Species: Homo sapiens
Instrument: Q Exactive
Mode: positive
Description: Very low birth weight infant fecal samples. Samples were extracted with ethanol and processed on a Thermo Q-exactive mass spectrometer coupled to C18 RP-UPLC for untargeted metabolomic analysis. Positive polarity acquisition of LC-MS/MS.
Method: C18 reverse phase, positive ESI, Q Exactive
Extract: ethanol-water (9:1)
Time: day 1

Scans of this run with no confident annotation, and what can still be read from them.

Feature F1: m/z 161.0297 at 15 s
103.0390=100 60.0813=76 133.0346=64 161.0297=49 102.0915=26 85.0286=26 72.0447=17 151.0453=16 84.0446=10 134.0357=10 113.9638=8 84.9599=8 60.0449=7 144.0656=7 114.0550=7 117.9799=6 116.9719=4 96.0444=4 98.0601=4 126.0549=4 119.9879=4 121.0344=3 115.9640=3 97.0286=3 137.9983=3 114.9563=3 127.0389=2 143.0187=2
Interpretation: Mass differences fit CO to 133.0346. No confident formula. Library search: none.

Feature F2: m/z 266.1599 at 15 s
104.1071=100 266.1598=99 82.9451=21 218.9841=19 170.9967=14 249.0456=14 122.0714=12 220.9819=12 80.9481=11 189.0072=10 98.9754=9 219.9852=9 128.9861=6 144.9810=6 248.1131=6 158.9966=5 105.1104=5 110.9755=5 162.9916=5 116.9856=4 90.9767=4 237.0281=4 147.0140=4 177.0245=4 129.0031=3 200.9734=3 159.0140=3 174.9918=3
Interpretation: Tentative composition C11H24NO6+. This scan alone may not settle the call.

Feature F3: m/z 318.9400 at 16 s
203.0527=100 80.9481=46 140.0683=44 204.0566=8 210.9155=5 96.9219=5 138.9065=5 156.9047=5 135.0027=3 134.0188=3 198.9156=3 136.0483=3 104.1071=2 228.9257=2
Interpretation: Likely inorganic or metal-containing ion. (p = 0.80)
